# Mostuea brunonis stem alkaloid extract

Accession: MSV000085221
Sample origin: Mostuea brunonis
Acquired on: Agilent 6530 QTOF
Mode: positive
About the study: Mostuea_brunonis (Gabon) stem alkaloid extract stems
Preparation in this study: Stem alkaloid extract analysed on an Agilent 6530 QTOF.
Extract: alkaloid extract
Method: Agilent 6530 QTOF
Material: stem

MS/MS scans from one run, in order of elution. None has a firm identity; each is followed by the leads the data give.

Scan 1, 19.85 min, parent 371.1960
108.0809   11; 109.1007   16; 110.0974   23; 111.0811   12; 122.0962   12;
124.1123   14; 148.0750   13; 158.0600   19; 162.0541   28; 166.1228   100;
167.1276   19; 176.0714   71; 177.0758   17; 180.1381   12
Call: Tentative composition C21H27N2O4+. Confidence 0.63.
Peak formulas, by exact mass: 180.1381: C11H18NO+ (C10H9NO3 lost); 166.1228: C10H16NO+; 162.0541: C9H8NO2+; 158.0600: C10H8NO+; 148.0750: C9H10NO+; 124.1123: C8H14N+; 122.0962: C8H12N+; 109.1007: C8H13+; 108.0809: C7H10N+

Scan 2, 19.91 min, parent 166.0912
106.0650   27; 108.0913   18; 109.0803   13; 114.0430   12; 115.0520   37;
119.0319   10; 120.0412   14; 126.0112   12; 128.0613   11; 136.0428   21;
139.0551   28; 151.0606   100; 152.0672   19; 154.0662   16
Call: No formula scored well. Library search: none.

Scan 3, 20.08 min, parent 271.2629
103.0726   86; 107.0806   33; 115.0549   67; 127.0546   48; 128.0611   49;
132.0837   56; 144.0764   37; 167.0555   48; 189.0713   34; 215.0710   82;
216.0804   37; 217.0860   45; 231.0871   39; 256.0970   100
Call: No formula scored well. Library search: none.

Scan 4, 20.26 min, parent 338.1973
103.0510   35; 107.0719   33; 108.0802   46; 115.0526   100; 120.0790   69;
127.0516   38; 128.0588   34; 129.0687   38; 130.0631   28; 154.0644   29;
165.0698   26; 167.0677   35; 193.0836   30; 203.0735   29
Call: Small ions: 108.0802 C7H10N+. No formula scored well. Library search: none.

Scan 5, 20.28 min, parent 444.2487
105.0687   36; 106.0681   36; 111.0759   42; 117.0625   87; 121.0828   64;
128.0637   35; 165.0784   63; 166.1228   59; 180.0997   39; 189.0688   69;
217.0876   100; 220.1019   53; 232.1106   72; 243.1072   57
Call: No formula scored well. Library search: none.

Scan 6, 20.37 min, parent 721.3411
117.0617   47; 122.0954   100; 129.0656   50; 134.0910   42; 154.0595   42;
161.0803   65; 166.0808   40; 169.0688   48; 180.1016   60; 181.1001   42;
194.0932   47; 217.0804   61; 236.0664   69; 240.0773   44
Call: Tentative composition C42H49N4O5S+. This scan alone may not settle the call. Confidence 0.78.
Peak formulas, by exact mass: 236.0664: C10H10N3O4+; 217.0804: C8H13N2O5+; 194.0932: C11H14O3+•; 180.1016: C10H14NO2+; 166.0808: C4H12N3O4+; 161.0803: C7H13O4+; 134.0910: C4H12N3O2+; 129.0656: C5H9N2O2+; 122.0954: C8H12N+

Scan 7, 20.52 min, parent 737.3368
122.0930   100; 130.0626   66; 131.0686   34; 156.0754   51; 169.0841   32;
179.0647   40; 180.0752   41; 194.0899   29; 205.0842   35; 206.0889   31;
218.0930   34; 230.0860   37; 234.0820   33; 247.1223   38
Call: No formula scored well. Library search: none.

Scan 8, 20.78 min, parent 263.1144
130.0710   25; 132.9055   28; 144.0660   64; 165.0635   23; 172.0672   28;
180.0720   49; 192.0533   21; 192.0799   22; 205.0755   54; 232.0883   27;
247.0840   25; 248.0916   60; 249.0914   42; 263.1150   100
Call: No formula scored well. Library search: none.

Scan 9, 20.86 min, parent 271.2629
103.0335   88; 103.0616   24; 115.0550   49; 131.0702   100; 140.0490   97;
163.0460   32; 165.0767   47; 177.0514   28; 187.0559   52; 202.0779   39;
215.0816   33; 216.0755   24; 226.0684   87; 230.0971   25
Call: No formula scored well. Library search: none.

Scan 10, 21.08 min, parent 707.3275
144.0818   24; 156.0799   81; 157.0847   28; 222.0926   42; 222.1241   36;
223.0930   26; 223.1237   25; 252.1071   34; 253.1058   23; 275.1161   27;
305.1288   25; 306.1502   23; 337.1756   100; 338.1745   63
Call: Small ions: 156.0799 C11H10N+. No formula scored well. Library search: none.

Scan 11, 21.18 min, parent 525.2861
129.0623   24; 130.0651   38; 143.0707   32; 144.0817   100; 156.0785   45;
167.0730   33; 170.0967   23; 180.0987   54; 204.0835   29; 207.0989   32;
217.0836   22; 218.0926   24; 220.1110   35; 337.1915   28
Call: Tentative composition C32H37N4O3+. This scan alone may not settle the call.

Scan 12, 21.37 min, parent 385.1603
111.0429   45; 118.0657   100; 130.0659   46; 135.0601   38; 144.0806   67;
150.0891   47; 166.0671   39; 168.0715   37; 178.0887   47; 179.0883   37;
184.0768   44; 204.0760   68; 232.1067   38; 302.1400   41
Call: Small ions: 144.0806 C10H10N+. No formula scored well. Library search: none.

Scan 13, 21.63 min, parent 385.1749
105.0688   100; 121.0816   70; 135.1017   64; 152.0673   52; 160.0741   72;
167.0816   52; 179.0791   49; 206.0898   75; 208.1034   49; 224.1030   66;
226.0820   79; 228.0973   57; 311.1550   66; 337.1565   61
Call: No formula scored well. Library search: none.

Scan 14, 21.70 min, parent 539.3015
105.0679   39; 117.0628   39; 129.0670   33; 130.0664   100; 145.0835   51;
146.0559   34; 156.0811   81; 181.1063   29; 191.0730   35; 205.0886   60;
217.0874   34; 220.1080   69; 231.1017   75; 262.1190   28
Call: Tentative composition C33H39N4O3+. This scan alone may not settle the call.

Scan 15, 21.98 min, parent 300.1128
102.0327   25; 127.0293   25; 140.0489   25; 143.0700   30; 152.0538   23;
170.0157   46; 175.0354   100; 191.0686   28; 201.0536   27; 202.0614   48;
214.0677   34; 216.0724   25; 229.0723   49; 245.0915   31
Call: Tentative composition C19H14N3O+. This scan alone may not settle the call. Much of the strong signal is not assigned to this ion.
